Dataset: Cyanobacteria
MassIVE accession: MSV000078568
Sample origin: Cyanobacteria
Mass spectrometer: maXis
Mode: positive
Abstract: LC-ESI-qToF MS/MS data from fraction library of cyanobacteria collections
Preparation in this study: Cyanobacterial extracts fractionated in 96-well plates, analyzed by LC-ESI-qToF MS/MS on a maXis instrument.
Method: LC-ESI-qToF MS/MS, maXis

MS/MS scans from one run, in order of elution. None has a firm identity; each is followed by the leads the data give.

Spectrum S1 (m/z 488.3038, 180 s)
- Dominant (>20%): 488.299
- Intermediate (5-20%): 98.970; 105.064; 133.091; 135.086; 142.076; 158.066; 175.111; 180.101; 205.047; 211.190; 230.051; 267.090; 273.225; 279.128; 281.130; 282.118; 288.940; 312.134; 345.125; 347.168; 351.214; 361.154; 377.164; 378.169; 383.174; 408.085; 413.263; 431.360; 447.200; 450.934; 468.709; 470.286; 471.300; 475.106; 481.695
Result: Tentative composition C26H43NNaO6+. A better scan would help confirm this.

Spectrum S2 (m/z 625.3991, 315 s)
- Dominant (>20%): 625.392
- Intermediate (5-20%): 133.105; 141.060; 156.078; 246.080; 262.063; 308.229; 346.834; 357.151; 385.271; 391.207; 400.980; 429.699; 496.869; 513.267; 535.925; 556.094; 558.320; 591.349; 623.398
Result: Tentative composition C32H58NaO10+. This ion alone may not settle the call.

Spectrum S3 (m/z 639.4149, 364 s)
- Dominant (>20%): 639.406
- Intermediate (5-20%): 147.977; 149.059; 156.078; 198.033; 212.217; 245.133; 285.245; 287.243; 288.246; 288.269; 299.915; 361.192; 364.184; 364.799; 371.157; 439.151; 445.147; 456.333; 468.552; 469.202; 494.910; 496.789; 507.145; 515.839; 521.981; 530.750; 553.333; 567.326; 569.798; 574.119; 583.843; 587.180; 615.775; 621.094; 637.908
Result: Tentative composition C33H60NaO10+. This ion alone may not settle the call.

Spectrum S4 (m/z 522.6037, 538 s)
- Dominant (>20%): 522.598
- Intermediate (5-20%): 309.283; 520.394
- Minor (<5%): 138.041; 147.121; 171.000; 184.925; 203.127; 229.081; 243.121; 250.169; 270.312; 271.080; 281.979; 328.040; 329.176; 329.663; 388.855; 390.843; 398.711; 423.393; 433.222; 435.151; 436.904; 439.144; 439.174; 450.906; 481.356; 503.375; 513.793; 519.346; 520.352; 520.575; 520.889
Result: Tentative composition C36H76N+. A better scan would help confirm this.

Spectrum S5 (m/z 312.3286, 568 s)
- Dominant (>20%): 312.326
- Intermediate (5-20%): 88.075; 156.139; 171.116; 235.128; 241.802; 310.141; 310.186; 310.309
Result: Tentative composition C20H42NO+. A better scan would help confirm this.

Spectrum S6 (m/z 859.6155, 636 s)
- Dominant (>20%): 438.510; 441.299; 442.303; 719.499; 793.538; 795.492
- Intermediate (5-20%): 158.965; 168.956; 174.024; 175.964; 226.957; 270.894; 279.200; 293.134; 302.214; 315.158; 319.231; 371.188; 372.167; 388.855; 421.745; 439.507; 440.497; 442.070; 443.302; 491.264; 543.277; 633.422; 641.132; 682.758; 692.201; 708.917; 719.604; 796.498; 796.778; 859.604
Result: Tentative composition C52H84NaO8+. A better scan would help confirm this.

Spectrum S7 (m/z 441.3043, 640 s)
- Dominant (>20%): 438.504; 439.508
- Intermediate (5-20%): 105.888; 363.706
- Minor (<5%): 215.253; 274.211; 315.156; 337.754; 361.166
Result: Tentative composition C26H42NaO4+. Much of the strong signal is not assigned to this ion.

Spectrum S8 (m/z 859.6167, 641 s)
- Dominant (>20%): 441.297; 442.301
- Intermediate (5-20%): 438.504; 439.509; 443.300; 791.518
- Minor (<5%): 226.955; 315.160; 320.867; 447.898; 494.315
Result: Ion formula C52H84NaO8+; adduct and structure open. A better scan would help confirm this. Estimated probability 0.93.
Candidates for C26H42O4 [2M+Na]+, with the chance of each: Diisononyl phthalate, CC(C)CCCCCCOC(=O)c1ccccc1C(=O)OCCCCCCC(C)C 0.30 | Bis(3,5,5-trimethylhexyl) phthalate, CC(CCOC(=O)c1ccccc1C(=O)OCCC(C)CC(C)(C)C)CC(C)(C)C 0.09 | Dinonyl phthalate, CCCCCCCCCOC(=O)c1ccccc1C(=O)OCCCCCCCCC 0.08 | bis(2,4-dimethylheptyl) benzene-1,2-dicarboxylate, CCCC(C)CC(C)COC(=O)c1ccccc1C(=O)OCC(C)CC(C)CCC 0.06 | bis(2,6-dimethylheptyl) benzene-1,2-dicarboxylate, CC(C)CCCC(C)COC(=O)c1ccccc1C(=O)OCC(C)CCCC(C)C 0.03 | something else 0.44

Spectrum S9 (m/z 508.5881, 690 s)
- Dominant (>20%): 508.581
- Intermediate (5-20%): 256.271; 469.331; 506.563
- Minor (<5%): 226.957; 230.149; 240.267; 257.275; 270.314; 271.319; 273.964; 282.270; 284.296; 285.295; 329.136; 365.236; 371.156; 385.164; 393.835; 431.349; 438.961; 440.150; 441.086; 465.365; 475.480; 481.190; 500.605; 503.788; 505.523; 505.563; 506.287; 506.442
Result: Tentative composition C35H74N+. A better scan would help confirm this.

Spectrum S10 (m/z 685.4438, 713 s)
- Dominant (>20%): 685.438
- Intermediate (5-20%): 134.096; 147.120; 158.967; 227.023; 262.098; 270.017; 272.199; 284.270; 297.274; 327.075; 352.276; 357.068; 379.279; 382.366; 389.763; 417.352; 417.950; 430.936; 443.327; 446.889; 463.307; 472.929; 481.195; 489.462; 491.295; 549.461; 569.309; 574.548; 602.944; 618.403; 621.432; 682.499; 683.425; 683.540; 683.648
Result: Tentative composition C42H63NaO4P+. This ion alone may not settle the call.

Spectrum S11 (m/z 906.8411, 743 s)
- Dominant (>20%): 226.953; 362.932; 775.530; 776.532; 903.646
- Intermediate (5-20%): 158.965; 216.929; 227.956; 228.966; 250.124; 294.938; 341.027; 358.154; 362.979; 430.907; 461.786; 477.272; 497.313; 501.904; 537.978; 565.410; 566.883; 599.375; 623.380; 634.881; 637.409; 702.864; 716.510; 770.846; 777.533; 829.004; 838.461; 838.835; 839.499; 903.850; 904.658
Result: Tentative composition C57H112NO6+. A better scan would help confirm this. Much of the strong signal is not assigned to this ion.

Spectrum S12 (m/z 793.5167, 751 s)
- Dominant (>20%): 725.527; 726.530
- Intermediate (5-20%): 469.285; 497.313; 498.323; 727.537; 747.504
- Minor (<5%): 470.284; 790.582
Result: Tentatively the lipid PA 40:3 (C43H79O8P, [M+K]+). This ion alone may not settle the call. Estimated probability 0.58.
Annotated peaks: 747.504 = C42H77KO6P+
